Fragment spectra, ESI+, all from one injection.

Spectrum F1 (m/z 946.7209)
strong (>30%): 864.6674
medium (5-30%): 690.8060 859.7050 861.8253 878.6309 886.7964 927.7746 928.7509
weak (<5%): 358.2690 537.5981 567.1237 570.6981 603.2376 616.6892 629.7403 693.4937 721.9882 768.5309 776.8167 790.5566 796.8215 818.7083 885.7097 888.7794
Tentative composition C52H100NO13+. A better scan would help confirm this. RT = 23.3 min

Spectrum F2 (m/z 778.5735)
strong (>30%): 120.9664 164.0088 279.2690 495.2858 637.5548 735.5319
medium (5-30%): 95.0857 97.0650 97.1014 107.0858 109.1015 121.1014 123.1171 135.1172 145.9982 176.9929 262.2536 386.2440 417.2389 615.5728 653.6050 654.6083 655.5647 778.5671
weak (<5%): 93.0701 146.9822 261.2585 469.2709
Ion C43H82NNaO7P+, likely [M+Na]+ of C43H82NO7P; structure open. RT = 23.3 min.
Peaks: 93.0701 C7H9+; 95.0857 C7H11+; 97.0650 C6H9O+; 97.1014 C7H13+; 107.0858 C8H11+; 109.1015 C8H13+; 121.1014 C9H13+; 123.1171 C9H15+; 135.1172 C10H15+; 145.9982 C2H6NNaO3P+; 146.9822 C2H5NaO4P+; 164.0088 C2H8NNaO4P+; 176.9929 C3H7NaO5P+; 262.2536 C18H32N+; 279.2690 C19H35O+; 386.2440 C18H38NNaO4P+; 417.2389 C19H39NaO6P+; 495.2858 C25H45NaO6P+; 615.5728 C41H75O3+; 655.5647 C41H76NaO4+; 735.5319 C41H77NaO7P+ (C2H5N lost); 778.5671 C43H82NNaO7P+ (precursor)

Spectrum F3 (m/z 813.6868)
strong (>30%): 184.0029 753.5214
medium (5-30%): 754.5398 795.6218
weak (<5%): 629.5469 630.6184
Tentative composition C47H94N2O6P+. A better scan would help confirm this. RT = 23.3 min

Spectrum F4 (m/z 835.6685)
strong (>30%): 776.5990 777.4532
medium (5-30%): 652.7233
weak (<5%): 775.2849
Ion formula C47H93N2NaO6P+; adduct and structure open. A better scan would help confirm this. RT = 23.4 min

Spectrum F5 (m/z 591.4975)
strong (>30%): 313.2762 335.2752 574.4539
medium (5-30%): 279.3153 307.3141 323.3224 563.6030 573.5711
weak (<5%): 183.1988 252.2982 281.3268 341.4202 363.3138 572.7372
Tentative composition C35H68NaO5+. This ion alone may not settle the call. RT = 23.4 min

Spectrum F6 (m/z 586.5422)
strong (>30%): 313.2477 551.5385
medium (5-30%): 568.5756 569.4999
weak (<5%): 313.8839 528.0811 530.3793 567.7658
Ion formula C35H72NO5+; adduct and structure open. A better scan would help confirm this. Some main peaks are unassigned, so the spectrum may be mixed. RT = 23.4 min

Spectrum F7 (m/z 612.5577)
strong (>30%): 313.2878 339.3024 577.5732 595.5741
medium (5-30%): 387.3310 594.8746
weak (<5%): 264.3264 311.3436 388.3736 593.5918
Tentative composition C37H74NO5+. Some main peaks are unassigned, so the spectrum may be mixed. RT = 23.4 min

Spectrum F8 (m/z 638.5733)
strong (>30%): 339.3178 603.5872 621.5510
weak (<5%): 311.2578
Ion formula C39H76NO5+; adduct and structure open. A better scan would help confirm this. Some main peaks are unassigned, so the spectrum may be mixed. RT = 23.5 min

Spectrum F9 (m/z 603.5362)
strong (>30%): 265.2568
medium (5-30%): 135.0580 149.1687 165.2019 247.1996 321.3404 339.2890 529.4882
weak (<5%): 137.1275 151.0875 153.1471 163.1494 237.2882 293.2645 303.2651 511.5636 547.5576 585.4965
Tentative composition C39H71O4+. Some main peaks are unassigned, so the spectrum may be mixed. RT = 23.5 min

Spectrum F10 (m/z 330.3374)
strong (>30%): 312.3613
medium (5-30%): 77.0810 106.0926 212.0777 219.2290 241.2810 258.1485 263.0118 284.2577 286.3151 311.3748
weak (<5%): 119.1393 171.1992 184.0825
Tentative composition C20H44NO2+. Some main peaks are unassigned, so the spectrum may be mixed. RT = 23.6 min

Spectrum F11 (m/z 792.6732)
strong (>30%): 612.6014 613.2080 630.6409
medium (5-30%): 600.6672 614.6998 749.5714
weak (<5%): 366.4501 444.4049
Ion formula C48H90NO7+; adduct and structure open. A better scan would help confirm this. RT = 23.6 min

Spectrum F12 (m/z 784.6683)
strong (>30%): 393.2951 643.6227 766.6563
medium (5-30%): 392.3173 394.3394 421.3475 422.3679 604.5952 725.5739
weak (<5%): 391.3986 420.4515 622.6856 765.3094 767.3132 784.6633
Ion C46H90NO8+, likely [M+H]+ of C46H89NO8; structure open. RT = 23.7 min.
Peaks: 392.3173 C24H42NO3+; 421.3475 C30H45O+; 604.5952 C44H76+•; 766.6563 C46H88NO7+ (H2O lost); 784.6633 C46H90NO8+ (precursor)

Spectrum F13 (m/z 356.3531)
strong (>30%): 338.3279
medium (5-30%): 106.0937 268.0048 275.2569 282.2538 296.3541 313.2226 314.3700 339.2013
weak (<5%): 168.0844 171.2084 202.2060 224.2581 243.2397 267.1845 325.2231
Ion formula C22H46NO2+; adduct and structure open. Some main peaks are unassigned, so the spectrum may be mixed. RT = 23.7 min

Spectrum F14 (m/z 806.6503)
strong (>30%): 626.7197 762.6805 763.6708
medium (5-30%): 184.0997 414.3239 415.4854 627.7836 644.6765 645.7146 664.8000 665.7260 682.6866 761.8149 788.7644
Tentative composition C46H89NNaO8+. This ion alone may not settle the call. RT = 23.7 min

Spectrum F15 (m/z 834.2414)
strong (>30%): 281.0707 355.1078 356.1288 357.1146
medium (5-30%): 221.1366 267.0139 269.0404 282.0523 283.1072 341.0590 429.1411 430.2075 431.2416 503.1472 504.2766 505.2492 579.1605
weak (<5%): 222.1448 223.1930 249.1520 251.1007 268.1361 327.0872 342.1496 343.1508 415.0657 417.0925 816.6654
Reads as siloxane background ion. A better scan would help confirm this. RT = 23.7 min

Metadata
Sample origin: Homo sapiens
Mass spectrometer: LTQ Orbitrap Velos
Study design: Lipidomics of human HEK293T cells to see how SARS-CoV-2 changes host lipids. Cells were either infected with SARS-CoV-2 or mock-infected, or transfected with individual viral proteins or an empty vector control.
This injection: strain: HEK293T; treatment: viral protein NSP10 plasmid; time: 48 h; material: cells
Title: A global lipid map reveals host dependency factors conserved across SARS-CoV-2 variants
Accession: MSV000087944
